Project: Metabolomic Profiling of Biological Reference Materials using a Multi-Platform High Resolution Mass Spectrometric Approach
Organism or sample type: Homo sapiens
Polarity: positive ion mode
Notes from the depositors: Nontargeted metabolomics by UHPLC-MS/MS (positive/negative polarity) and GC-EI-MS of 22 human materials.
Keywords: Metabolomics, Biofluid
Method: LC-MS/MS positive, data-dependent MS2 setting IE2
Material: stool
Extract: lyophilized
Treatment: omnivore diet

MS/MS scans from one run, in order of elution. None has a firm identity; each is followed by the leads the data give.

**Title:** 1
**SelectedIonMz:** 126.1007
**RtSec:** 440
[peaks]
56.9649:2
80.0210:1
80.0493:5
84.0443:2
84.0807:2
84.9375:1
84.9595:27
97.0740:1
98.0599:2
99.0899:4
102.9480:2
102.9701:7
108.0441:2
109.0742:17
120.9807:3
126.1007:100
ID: Mass differences fit NH3 to 109.0742, HCN to 99.0899. Fragments with one fitting formula: 84.0807 C5H10N+, 80.0493 C5H6N+. No confident formula. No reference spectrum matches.

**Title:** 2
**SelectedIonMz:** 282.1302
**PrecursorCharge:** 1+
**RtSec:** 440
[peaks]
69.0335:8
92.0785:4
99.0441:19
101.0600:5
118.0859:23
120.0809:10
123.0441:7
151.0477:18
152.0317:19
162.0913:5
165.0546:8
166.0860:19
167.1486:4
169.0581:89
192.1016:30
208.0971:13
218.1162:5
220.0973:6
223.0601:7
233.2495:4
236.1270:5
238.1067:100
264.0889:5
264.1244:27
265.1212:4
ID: Fragments with one fitting formula: 120.0809 C8H10N+, 118.0859 C5H12NO2+, 101.0600 C5H9O2+, 99.0441 C5H7O2+, 69.0335 C4H5O+. No confident formula. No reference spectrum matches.

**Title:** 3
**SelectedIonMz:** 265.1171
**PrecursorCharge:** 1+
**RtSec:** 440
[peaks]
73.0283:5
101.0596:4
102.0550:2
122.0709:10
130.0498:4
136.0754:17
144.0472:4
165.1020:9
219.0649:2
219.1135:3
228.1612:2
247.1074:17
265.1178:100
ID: Tentative composition C13H17N2O4+. This scan alone may not settle the call. Confidence 0.81.
Annotated peaks: m/z 73.0283 C3H5O2+ | m/z 101.0596 C5H9O2+ | m/z 102.0550 C4H8NO2+ | m/z 130.0498 C5H8NO3+ | m/z 136.0754 C8H10NO+ | m/z 165.1020 C9H13N2O+ | m/z 219.0649 C12H11O4+ (loss of CH6N2) | m/z 247.1074 C13H15N2O3+ (loss of H2O) | m/z 265.1178 C13H17N2O4+ (precursor)

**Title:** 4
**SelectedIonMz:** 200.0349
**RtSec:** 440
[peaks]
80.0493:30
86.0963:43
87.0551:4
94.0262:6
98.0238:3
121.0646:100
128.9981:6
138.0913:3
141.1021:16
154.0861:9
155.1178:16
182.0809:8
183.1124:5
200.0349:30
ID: Tentative composition C6H11NNaO3S+. This ion alone may not settle the call. Much of the strong signal is not assigned to this ion.

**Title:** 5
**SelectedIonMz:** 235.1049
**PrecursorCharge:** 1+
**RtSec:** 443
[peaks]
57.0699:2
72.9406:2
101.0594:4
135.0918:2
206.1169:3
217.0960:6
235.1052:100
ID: The ion is C10H16N2NaO3+. This ion alone may not settle the call.

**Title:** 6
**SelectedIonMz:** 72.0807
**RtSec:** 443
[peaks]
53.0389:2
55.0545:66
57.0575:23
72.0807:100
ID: Ion C4H10N+, likely [M+H]+ of C4H9N; structure open. Confidence 0.92.
Ranked candidates: Pyrrolidine, C1CCNC1 as [M+H]+: 0.19 | 1-amino-2-methylpropan-2-ol, CC(C)(O)CN as [M+H-H2O]+: 0.05 | something else: 0.76
Annotated peaks: m/z 55.0545 C4H7+ (loss of NH3) | m/z 72.0807 C4H10N+ (precursor)

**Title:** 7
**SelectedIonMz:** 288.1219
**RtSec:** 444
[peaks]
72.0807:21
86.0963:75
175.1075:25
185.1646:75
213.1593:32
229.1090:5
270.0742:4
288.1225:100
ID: Fragments with one fitting formula: 86.0963 C5H12N+, 72.0807 C4H10N+. Possible markers: 86.0963 (leucine or isoleucine immonium). No confident formula. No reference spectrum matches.

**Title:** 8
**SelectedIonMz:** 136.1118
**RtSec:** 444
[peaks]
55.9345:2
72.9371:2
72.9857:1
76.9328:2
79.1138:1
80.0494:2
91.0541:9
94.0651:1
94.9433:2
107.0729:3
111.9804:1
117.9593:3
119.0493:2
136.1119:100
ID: The ion is C9H14N+.

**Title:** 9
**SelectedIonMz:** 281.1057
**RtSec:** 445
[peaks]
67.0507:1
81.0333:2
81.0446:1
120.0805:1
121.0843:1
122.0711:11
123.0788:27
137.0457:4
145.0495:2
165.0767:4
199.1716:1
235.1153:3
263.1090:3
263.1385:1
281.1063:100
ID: [M+H]+ of C12H16N4O2S; best candidate, uncertain: Cc1ncc(Cn2c(C)c(CCO)sc2=O)c(N)n1. Confidence 0.62.
Ranked candidates for C12H16N4O2S [M+H]+: Cc1ncc(Cn2c(C)c(CCO)sc2=O)c(N)n1: 0.62 | something else: 0.38
Annotated peaks: m/z 81.0333 C5H5O+ | m/z 81.0446 C4H5N2+ | m/z 120.0805 C8H10N+ | m/z 122.0711 C6H8N3+ | m/z 123.0788 C6H9N3+• | m/z 137.0457 C5H5N4O+ | m/z 165.0767 C7H9N4O+ | m/z 281.1063 C12H17N4O2S+ (precursor)

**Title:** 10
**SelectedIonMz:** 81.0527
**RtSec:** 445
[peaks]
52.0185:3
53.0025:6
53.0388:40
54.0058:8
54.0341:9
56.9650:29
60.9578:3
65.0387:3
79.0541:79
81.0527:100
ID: No confident formula. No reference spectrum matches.

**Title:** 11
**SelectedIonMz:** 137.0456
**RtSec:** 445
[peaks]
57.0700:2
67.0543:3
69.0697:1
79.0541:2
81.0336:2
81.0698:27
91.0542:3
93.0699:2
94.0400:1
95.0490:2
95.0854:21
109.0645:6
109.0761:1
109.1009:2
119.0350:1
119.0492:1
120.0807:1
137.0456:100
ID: Ion C5H5N4O+, likely [M+H]+ of C5H4N4O; structure open.

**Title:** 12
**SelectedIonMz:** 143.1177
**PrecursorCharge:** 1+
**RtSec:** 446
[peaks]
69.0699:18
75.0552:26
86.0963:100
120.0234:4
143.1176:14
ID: Ion C7H15N2O+, likely [M+H]+ of C7H14N2O; structure open. Confidence 0.86.
Annotated peaks: m/z 69.0699 C5H9+ (loss of C2H6N2O) | m/z 75.0552 C2H7N2O+ (loss of C5H8) | m/z 86.0963 C5H12N+ (loss of C2H3NO) | m/z 143.1176 C7H15N2O+ (precursor)

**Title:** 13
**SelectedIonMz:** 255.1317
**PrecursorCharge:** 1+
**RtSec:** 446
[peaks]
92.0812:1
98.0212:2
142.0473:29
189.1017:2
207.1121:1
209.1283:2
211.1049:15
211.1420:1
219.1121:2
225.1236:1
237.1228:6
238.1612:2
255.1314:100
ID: Tentative composition C10H20N2NaO4+. This ion alone may not settle the call. Confidence 0.55.
Annotated peaks: m/z 98.0212 C2H5NNaO2+ | m/z 142.0473 C4H9NNaO3+ | m/z 211.1049 C8H16N2NaO3+ (loss of C2H4O) | m/z 255.1314 C10H20N2NaO4+ (precursor)

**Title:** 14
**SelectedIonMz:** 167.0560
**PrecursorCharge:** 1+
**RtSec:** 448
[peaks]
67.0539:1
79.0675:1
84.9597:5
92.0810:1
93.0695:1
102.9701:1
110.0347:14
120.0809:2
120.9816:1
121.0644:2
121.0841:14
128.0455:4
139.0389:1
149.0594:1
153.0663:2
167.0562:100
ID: The ion is C6H7N4O2+.

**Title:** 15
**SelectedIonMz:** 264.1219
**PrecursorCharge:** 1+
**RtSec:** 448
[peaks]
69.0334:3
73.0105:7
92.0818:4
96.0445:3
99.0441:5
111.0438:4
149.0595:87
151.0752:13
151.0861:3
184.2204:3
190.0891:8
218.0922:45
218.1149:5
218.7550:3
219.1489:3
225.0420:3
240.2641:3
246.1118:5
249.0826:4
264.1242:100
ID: Fragments with one fitting formula: 151.0752 C9H11O2+, 99.0441 C5H7O2+. No confident formula. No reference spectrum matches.

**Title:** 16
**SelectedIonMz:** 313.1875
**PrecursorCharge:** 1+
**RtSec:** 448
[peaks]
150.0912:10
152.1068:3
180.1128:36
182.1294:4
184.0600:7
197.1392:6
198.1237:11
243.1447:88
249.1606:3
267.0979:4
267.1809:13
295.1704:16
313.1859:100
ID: Ion C14H25N4O4+, likely [M+H]+ of C14H24N4O4; structure open. Likely class: Carboxylic acids and derivatives. Confidence 0.72.
Annotated peaks: m/z 150.0912 C9H12NO+ | m/z 180.1128 C9H14N3O+ | m/z 184.0600 C8H10NO4+ | m/z 197.1392 C9H17N4O+ | m/z 198.1237 C9H16N3O2+ | m/z 243.1447 C10H19N4O3+ (loss of C4H6O) | m/z 267.1809 C13H23N4O2+ (loss of CH2O2) | m/z 313.1859 C14H25N4O4+ (precursor)
